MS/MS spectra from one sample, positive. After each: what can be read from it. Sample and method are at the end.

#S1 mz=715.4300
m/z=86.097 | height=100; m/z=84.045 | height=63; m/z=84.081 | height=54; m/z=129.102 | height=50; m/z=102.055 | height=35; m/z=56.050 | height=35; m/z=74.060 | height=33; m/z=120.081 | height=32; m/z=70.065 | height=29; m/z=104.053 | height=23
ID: Small ions: 129.102 C6H13N2O+, 120.081 C8H10N+, 102.055 C4H8NO2+, 86.097 C5H12N+, 84.081 C5H10N+, 84.045 C4H6NO+, 74.060 C3H8NO+, 70.065 C4H8N+, 56.050 C3H6N+. Commonly read as 120.081 (phenylalanine immonium), 86.097 (leucine or isoleucine immonium), 84.081 (lysine or pipecolate immonium), though other structures fit. Retention time: 4.1 min.

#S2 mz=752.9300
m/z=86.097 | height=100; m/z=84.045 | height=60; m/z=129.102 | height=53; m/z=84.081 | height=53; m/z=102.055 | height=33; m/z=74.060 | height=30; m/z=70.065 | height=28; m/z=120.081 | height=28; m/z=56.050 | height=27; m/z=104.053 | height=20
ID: Small ions: 129.102 C6H13N2O+, 120.081 C8H10N+, 102.055 C4H8NO2+, 86.097 C5H12N+, 84.081 C5H10N+, 84.045 C4H6NO+, 74.060 C3H8NO+, 70.065 C4H8N+, 56.050 C3H6N+. Commonly read as 120.081 (phenylalanine immonium), 86.097 (leucine or isoleucine immonium), 84.081 (lysine or pipecolate immonium), though other structures fit. Retention time: 4.0 min.

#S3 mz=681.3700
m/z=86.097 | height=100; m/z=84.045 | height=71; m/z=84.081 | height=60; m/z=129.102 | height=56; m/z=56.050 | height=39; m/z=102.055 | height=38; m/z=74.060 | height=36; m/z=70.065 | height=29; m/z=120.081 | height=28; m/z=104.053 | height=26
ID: Small ions: 129.102 C6H13N2O+, 120.081 C8H10N+, 102.055 C4H8NO2+, 86.097 C5H12N+, 84.081 C5H10N+, 84.045 C4H6NO+, 74.060 C3H8NO+, 70.065 C4H8N+, 56.050 C3H6N+. Commonly read as 120.081 (phenylalanine immonium), 86.097 (leucine or isoleucine immonium), 84.081 (lysine or pipecolate immonium), though other structures fit. Retention time: 4.1 min.

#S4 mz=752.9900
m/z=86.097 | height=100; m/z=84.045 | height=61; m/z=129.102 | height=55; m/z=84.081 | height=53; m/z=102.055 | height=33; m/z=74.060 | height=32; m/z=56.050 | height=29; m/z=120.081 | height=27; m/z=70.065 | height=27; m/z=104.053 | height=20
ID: Small ions: 129.102 C6H13N2O+, 120.081 C8H10N+, 102.055 C4H8NO2+, 86.097 C5H12N+, 84.081 C5H10N+, 84.045 C4H6NO+, 74.060 C3H8NO+, 70.065 C4H8N+, 56.050 C3H6N+. Commonly read as 120.081 (phenylalanine immonium), 86.097 (leucine or isoleucine immonium), 84.081 (lysine or pipecolate immonium), though other structures fit. Retention time: 4.1 min.

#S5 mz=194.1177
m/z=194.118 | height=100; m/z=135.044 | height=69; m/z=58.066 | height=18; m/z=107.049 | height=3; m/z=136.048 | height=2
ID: [M]+ of C11H16NO2; best candidate, uncertain: (4-carboxyphenyl)methyl-trimethylazanium, C[N+](C)(C)Cc1ccc(C(=O)O)cc1. Confidence 0.58. Retention time: 3.7 min.
Annotated peaks: 58.066 C3H8N+ | 107.049 C7H7O+ | 135.044 C8H7O2+ | 194.118 C11H16NO2+ (precursor)
Ranked candidates for C11H16NO2 [M]+: (4-carboxyphenyl)methyl-trimethylazanium, C[N+](C)(C)Cc1ccc(C(=O)O)cc1 0.58 | (3-carboxyphenyl)methyl-trimethylazanium, C[N+](C)(C)Cc1cccc(C(=O)O)c1 0.06 | not listed 0.36

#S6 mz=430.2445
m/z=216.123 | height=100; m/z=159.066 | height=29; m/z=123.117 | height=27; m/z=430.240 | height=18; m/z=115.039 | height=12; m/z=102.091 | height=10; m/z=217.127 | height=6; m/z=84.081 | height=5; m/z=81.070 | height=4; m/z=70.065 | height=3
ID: [M+H]+ of C21H35NO8, probably COC(=O)CCC(=O)OCCN1C(C)(C)CC(OC(=O)CCC(=O)OC)CC1(C)C. Confidence 0.77. Retention time: 3.1 min.
Annotated peaks: 84.081 C5H10N+ tetrahydropyridinium (piperidine type) | 102.091 C5H12NO+ | 115.039 C5H7O3+ (*C(=O)CCC(=O)OC) | 123.117 C9H15+ | 159.066 C7H11O4+ (*CCOC(=O)CCC(=O)OC) | 216.123 C10H18NO4+ | 430.240 C21H36NO8+ (precursor)
Ranked candidates for C21H35NO8 [M+H]+: COC(=O)CCC(=O)OCCN1C(C)(C)CC(OC(=O)CCC(=O)OC)CC1(C)C 0.77 | not listed 0.23

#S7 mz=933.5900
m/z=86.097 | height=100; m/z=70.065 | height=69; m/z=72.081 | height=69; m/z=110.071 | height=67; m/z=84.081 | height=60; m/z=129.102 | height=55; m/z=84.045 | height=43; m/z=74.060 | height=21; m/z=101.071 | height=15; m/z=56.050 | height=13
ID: Small ions: 129.102 C6H13N2O+, 110.071 C5H8N3+, 101.071 C4H9N2O+, 86.097 C5H12N+, 84.081 C5H10N+, 84.045 C4H6NO+, 74.060 C3H8NO+, 72.081 C4H10N+, 70.065 C4H8N+, 56.050 C3H6N+. Commonly read as 110.071 (histidine immonium), 86.097 (leucine or isoleucine immonium), 84.081 (lysine or pipecolate immonium), though other structures fit. Retention time: 3.6 min.

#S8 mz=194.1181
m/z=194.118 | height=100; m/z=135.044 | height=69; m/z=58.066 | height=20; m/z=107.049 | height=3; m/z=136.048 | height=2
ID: [M]+ of C11H16NO2; best candidate, uncertain: (4-carboxyphenyl)methyl-trimethylazanium, C[N+](C)(C)Cc1ccc(C(=O)O)cc1. Confidence 0.58. Retention time: 2.7 min.
Annotated peaks: 58.066 C3H8N+ | 107.049 C7H7O+ | 135.044 C8H7O2+ | 194.118 C11H16NO2+ (precursor)
Ranked candidates for C11H16NO2 [M]+: (4-carboxyphenyl)methyl-trimethylazanium, C[N+](C)(C)Cc1ccc(C(=O)O)cc1 0.58 | (3-carboxyphenyl)methyl-trimethylazanium, C[N+](C)(C)Cc1cccc(C(=O)O)c1 0.06 | not listed 0.36

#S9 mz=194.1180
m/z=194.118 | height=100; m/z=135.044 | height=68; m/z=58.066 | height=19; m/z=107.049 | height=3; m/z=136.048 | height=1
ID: [M]+ of C11H16NO2; best candidate, uncertain: (4-carboxyphenyl)methyl-trimethylazanium, C[N+](C)(C)Cc1ccc(C(=O)O)cc1. Confidence 0.58. Retention time: 3.2 min.
Annotated peaks: 58.066 C3H8N+ | 107.049 C7H7O+ | 135.044 C8H7O2+ | 194.118 C11H16NO2+ (precursor)
Ranked candidates for C11H16NO2 [M]+: (4-carboxyphenyl)methyl-trimethylazanium, C[N+](C)(C)Cc1ccc(C(=O)O)cc1 0.58 | (3-carboxyphenyl)methyl-trimethylazanium, C[N+](C)(C)Cc1cccc(C(=O)O)c1 0.06 | not listed 0.36

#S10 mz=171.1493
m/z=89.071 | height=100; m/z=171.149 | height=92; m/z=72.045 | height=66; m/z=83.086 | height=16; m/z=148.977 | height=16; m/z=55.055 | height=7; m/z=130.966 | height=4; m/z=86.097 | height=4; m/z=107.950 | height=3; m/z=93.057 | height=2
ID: C9H19N2O+; most likely C9H18N2O as [M+H]+. No structure assigned. Confidence 0.90. Retention time: 3.7 min.
Annotated peaks: 55.055 C4H7+ | 72.045 C3H6NO+ | 83.086 C6H11+ | 89.071 C3H9N2O+ | 171.149 C9H19N2O+ (precursor)
Ranked candidates for C9H18N2O [M+H]+: 3-Cyclohexyl-1,1-dimethylurea, CN(C)C(=O)NC1CCCCC1 0.28 | not listed 0.72

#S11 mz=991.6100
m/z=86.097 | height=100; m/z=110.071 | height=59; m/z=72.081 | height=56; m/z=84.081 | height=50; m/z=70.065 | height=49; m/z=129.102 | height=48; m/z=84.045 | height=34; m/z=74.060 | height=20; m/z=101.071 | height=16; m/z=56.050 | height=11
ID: Small ions: 129.102 C6H13N2O+, 110.071 C5H8N3+, 101.071 C4H9N2O+, 86.097 C5H12N+, 84.081 C5H10N+, 84.045 C4H6NO+, 74.060 C3H8NO+, 72.081 C4H10N+, 70.065 C4H8N+, 56.050 C3H6N+. Commonly read as 110.071 (histidine immonium), 86.097 (leucine or isoleucine immonium), 84.081 (lysine or pipecolate immonium), though other structures fit. Retention time: 3.7 min.

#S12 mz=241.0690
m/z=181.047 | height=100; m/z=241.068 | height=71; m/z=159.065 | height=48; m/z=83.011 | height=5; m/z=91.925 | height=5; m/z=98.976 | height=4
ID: [M+Na]+ of C9H14O6; best candidate, uncertain: triacetin, CC(=O)OCC(COC(C)=O)OC(C)=O. Confidence 0.69. Retention time: 2.6 min.
Annotated peaks: 83.011 C2H4NaO2+ | 159.065 C7H11O4+ | 181.047 C7H10NaO4+ | 241.068 C9H14NaO6+ (precursor)
Ranked candidates for C9H14O6 [M+Na]+: triacetin, CC(=O)OCC(COC(C)=O)OC(C)=O 0.69 | not listed 0.31

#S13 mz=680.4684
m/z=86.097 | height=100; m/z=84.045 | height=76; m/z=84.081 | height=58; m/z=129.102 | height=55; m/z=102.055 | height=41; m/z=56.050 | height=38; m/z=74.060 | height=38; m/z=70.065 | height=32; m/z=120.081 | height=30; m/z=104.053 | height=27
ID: Small ions: 129.102 C6H13N2O+, 120.081 C8H10N+, 102.055 C4H8NO2+, 86.097 C5H12N+, 84.081 C5H10N+, 84.045 C4H6NO+, 74.060 C3H8NO+, 70.065 C4H8N+, 56.050 C3H6N+. Commonly read as 120.081 (phenylalanine immonium), 86.097 (leucine or isoleucine immonium), 84.081 (lysine or pipecolate immonium), though other structures fit. Retention time: 4.0 min.

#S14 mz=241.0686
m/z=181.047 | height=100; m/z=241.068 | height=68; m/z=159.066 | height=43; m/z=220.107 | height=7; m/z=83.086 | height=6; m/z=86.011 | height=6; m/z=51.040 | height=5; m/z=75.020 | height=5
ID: [M+Na]+ of C9H14O6; best candidate, uncertain: triacetin, CC(=O)OCC(COC(C)=O)OC(C)=O. Confidence 0.62. Retention time: 3.6 min.
Annotated peaks: 83.086 C6H11+ | 159.066 C7H11O4+ | 181.047 C7H10NaO4+ | 241.068 C9H14NaO6+ (precursor)
Ranked candidates for C9H14O6 [M+Na]+: triacetin, CC(=O)OCC(COC(C)=O)OC(C)=O 0.62 | dimethyl 3-acetyloxypentanedioate, COC(=O)CC(CC(=O)OC)OC(C)=O 0.06 | not listed 0.32

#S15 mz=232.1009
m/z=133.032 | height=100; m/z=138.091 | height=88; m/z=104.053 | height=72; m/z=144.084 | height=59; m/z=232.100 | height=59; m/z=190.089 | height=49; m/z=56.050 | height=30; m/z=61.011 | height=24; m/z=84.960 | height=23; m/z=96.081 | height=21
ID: C10H18NO3S+; most likely C10H17NO3S as [M+H]+. No structure assigned. Likely class: Carboxylic acids and derivatives. Confidence 0.70. Retention time: 3.3 min.
Annotated peaks: 56.050 C3H6N+ | 61.011 C2H5S+ | 96.081 C6H10N+ | 104.053 C4H10NS+ | 133.032 C5H9O2S+ | 138.091 C8H12NO+ | 144.084 C7H14NS+ | 190.089 C8H16NO2S+ | 232.100 C10H18NO3S+ (precursor)
Ranked candidates for C10H17NO3S [M+H]+: CSCCC(NC(C)=CC(C)=O)C(=O)O (in silico) 0.19 | not listed 0.81

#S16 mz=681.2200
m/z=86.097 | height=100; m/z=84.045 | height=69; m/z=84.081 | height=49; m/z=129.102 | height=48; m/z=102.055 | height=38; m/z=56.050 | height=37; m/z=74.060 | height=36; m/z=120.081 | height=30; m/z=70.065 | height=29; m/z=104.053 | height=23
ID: Small ions: 129.102 C6H13N2O+, 120.081 C8H10N+, 102.055 C4H8NO2+, 86.097 C5H12N+, 84.081 C5H10N+, 84.045 C4H6NO+, 74.060 C3H8NO+, 70.065 C4H8N+, 56.050 C3H6N+. Commonly read as 120.081 (phenylalanine immonium), 86.097 (leucine or isoleucine immonium), 84.081 (lysine or pipecolate immonium), though other structures fit. Retention time: 4.1 min.

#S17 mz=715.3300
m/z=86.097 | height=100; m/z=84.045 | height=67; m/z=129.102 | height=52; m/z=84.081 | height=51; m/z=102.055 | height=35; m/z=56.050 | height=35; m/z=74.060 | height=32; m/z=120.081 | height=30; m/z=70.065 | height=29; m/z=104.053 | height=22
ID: Small ions: 129.102 C6H13N2O+, 120.081 C8H10N+, 102.055 C4H8NO2+, 86.097 C5H12N+, 84.081 C5H10N+, 84.045 C4H6NO+, 74.060 C3H8NO+, 70.065 C4H8N+, 56.050 C3H6N+. Commonly read as 120.081 (phenylalanine immonium), 86.097 (leucine or isoleucine immonium), 84.081 (lysine or pipecolate immonium), though other structures fit. Retention time: 4.0 min.

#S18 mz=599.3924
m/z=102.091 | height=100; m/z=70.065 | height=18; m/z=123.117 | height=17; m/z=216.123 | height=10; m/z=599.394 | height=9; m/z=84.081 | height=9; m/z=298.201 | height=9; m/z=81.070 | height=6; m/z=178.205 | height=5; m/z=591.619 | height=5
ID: Small ions: 123.117 C9H15+, 102.091 C5H12NO+, 84.081 C5H10N+, 81.070 C6H9+, 70.065 C4H8N+. Commonly read as 70.065 (proline immonium), though other structures fit. Retention time: 2.6 min.

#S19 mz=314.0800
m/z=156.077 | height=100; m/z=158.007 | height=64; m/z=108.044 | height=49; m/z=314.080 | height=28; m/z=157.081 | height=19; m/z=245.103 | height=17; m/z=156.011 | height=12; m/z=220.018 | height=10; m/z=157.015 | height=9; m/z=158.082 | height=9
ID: Small ions: 156.077 C6H10N3O2+, 108.044 C6H6NO+. Retention time: 3.6 min.

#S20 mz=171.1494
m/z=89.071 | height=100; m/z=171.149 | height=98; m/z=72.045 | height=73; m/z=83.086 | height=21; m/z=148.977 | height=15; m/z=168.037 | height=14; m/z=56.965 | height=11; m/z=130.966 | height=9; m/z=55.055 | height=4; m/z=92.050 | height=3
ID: C9H19N2O+; most likely C9H18N2O as [M+H]+. No structure assigned. Confidence 0.89. Retention time: 3.2 min.
Annotated peaks: 72.045 C3H6NO+ | 83.086 C6H11+ | 89.071 C3H9N2O+ | 171.149 C9H19N2O+ (precursor)
Ranked candidates for C9H18N2O [M+H]+: 3-Cyclohexyl-1,1-dimethylurea, CN(C)C(=O)NC1CCCCC1 0.27 | not listed 0.73

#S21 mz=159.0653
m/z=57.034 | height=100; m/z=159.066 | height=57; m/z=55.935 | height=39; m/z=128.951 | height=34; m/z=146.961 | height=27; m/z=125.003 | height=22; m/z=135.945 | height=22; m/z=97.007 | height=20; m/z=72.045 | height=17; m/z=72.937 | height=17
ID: Ion formula probably C7H11O4+. May be an in-source fragment. Retention time: 3.6 min.

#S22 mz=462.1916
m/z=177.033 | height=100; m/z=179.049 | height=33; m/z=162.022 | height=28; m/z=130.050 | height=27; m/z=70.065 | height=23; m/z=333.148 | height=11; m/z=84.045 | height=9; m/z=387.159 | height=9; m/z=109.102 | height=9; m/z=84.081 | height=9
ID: C19H32N3O8S+; most likely C19H31N3O8S as [M+H]+. No structure assigned. Likely class: Carboxylic acids and derivatives. Confidence 0.86. Retention time: 3.2 min.
Annotated peaks: 70.065 C4H8N+ | 84.045 C4H6NO+ | 84.081 C5H10N+ | 109.102 C8H13+ | 130.050 C5H8NO3+ | 162.022 C5H8NO3S+ | 333.148 C14H25N2O5S+ | 387.159 C17H27N2O6S+

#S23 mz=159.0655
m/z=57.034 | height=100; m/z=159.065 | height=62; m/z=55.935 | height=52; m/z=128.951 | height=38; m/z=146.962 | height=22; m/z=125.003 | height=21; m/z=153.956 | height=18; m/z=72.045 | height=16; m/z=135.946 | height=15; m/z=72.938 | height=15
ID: Ion formula probably C7H11O4+. May be an in-source fragment. Retention time: 3.1 min.

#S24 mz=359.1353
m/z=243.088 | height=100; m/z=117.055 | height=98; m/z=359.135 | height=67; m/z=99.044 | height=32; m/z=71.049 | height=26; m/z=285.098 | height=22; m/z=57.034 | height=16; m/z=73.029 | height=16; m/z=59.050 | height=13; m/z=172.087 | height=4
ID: Tentatively CC(=O)C(O)C(O)Cn1c2nc(=O)[nH]c(=O)c-2nc2cc(C)c(C)cc21 or a related isomer (C17H18N4O5, [M+H]+). Confidence 0.50. Retention time: 2.9 min.
Annotated peaks: 57.034 C3H5O+ | 59.050 C3H7O+ | 71.049 C4H7O+ | 73.029 C3H5O2+ | 99.044 C5H7O2+ | 117.055 C5H9O3+ | 172.087 C10H10N3+ | 243.088 C12H11N4O2+ | 285.098 C14H13N4O3+ | 359.135 C17H19N4O5+ (precursor)
Ranked candidates: CC(=O)C(O)C(O)Cn1c2nc(=O)[nH]c(=O)c-2nc2cc(C)c(C)cc21 as [M+H]+ 0.17 | Cc1cc2nc3c(=O)[nH]c(=O)nc-3n(CC3OCC(O)C3O)c2cc1C as [M+H]+ 0.15 | Riboflavin, Cc1cc2nc3c(=O)[nH]c(=O)nc-3n(CC(O)C(O)C(O)CO)c2cc1C as [M+H-H2O]+ 0.05 | Cc1cc2nc3c(=O)[nH]c(=O)nc-3n(CC(O)C3COCO3)c2cc1C as [M+H]+ 0.04 | not listed 0.59

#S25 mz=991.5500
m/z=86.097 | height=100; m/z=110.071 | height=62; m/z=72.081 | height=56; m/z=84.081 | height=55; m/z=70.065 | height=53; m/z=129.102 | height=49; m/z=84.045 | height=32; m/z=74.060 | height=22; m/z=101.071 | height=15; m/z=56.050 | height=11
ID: Ion formula probably C47H76N9O14+. The selected precursor is its M+1 isotope peak. Confidence 0.51. Retention time: 3.6 min.

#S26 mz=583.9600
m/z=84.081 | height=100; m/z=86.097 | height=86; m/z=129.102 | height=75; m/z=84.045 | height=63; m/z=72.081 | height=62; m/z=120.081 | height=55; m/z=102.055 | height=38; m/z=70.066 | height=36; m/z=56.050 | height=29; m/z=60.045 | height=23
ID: Small ions: 129.102 C6H13N2O+, 120.081 C8H10N+, 102.055 C4H8NO2+, 86.097 C5H12N+, 84.081 C5H10N+, 84.045 C4H6NO+, 72.081 C4H10N+, 70.066 C4H8N+, 60.045 C2H6NO+, 56.050 C3H6N+. Commonly read as 120.081 (phenylalanine immonium), 86.097 (leucine or isoleucine immonium), 84.081 (lysine or pipecolate immonium), though other structures fit. Retention time: 3.9 min.

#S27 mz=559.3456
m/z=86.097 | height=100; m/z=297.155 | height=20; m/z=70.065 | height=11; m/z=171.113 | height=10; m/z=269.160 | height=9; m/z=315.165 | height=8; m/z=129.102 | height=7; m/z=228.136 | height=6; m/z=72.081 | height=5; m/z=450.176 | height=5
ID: C25H47N6O8+; most likely C25H46N6O8 as [M+H]+. No structure assigned. This scan alone may not settle the call. Confidence 0.84. Retention time: 3.0 min.
Annotated peaks: 70.065 C4H8N+ | 72.081 C4H10N+ | 86.097 C5H12N+ | 129.102 C6H13N2O+ | 171.113 C8H15N2O2+ | 269.160 C11H25O7+

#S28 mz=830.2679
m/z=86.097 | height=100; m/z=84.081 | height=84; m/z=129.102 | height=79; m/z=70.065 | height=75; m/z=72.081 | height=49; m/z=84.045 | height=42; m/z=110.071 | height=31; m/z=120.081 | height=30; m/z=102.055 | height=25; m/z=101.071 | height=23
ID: Small ions: 129.102 C6H13N2O+, 120.081 C8H10N+, 110.071 C5H8N3+, 102.055 C4H8NO2+, 101.071 C4H9N2O+, 86.097 C5H12N+, 84.081 C5H10N+, 84.045 C4H6NO+, 72.081 C4H10N+, 70.065 C4H8N+. Commonly read as 120.081 (phenylalanine immonium), 110.071 (histidine immonium), 86.097 (leucine or isoleucine immonium), though other structures fit. Retention time: 4.0 min.

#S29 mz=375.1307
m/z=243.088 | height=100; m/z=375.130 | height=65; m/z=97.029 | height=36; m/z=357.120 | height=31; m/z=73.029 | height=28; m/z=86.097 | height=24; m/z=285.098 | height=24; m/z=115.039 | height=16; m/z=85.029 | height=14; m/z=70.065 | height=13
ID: C17H19N4O6+; most likely C17H18N4O6 as [M+H]+. No structure assigned. Confidence 0.97. Retention time: 2.6 min.
Annotated peaks: 70.065 C4H8N+ | 73.029 C3H5O2+ | 85.029 C4H5O2+ | 86.097 C5H12N+ | 97.029 C5H5O2+ | 115.039 C5H7O3+ | 243.088 C12H11N4O2+ | 285.098 C14H13N4O3+ | 357.120 C17H17N4O5+ | 375.130 C17H19N4O6+ (precursor)
Ranked candidates for C17H18N4O6 [M+H]+: Vitamin B2 aldehyde, Cc1cc2nc3c(=O)[nH]c(=O)nc-3n(CC(O)C(O)C(O)C=O)c2cc1C 0.30 | Cc1cc2nc3c(=O)[nH]c(=O)nc-3n(CC3OC(O)C(O)C3O)c2cc1C 0.14 | not listed 0.56

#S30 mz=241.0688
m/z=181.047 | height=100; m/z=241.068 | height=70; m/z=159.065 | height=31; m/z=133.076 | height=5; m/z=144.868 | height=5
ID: [M+Na]+ of C9H14O6; best candidate, uncertain: triacetin, CC(=O)OCC(COC(C)=O)OC(C)=O. Confidence 0.66. Retention time: 3.1 min.
Annotated peaks: 159.065 C7H11O4+ | 181.047 C7H10NaO4+ | 241.068 C9H14NaO6+ (precursor)
Ranked candidates for C9H14O6 [M+Na]+: triacetin, CC(=O)OCC(COC(C)=O)OC(C)=O 0.66 | dimethyl 3-acetyloxypentanedioate, COC(=O)CC(CC(=O)OC)OC(C)=O 0.04 | not listed 0.30

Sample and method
Organism or sample type: Mus musculus
Mass spectrometer: Q Exactive
Sample: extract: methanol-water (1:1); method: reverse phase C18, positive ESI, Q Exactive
Dataset: ABX 3D Mouse Plates 1-16
Keywords: 3DMouse
